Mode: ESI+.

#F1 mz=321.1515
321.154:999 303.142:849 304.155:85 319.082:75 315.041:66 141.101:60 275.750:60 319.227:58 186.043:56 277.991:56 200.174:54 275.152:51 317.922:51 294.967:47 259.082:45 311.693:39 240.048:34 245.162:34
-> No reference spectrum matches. No formula scored well. Observed at 104 s.

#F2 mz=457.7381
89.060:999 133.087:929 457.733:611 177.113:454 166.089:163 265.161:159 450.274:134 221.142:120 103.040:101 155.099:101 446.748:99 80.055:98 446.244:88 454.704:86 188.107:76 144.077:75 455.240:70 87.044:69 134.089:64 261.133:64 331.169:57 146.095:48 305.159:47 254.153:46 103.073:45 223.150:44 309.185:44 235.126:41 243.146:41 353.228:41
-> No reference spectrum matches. No formula scored well. By mass alone: 89.060 C4H9O2+, 87.044 C4H7O2+. Possible markers: 89.060 (polyethylene glycol unit). Observed at 197 s.

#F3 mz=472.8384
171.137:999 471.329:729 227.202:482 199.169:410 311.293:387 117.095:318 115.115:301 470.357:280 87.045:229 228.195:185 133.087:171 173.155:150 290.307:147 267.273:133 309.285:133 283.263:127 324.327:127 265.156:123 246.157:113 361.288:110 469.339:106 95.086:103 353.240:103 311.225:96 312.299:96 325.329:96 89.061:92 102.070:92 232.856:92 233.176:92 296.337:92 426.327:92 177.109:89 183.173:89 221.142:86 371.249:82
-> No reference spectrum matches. No formula scored well. By mass alone: 95.086 C7H11+, 89.061 C4H9O2+, 87.045 C4H7O2+. Observed at 469 s.

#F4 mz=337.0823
291.077:999[C17H11N2O3+] 221.072:274[C14H9N2O+] 195.051:127 289.005:114 310.898:114 151.028:107 239.080:100[C14H11N2O2+] 265.072:100[C16H11NO3+•] 270.025:100 294.917:100 292.083:87 168.868:84 203.060:84 222.036:84 172.141:80 191.964:77 260.969:77 247.080:70 263.082:70[C16H11N2O2+] 193.020:67 195.973:67 309.089:63 291.044:60 292.037:60 177.046:53 193.056:53
-> Best ion formula, uncertain: C18H13N2O5+. (p = 0.63). Observed at 89 s.

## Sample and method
Source: Homo sapiens
MS platform: maXis
Study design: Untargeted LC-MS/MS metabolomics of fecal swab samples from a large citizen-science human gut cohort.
Clinical group: healthy
Extract: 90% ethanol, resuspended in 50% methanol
Material: feces
Dataset: AmericanGut3K dataset
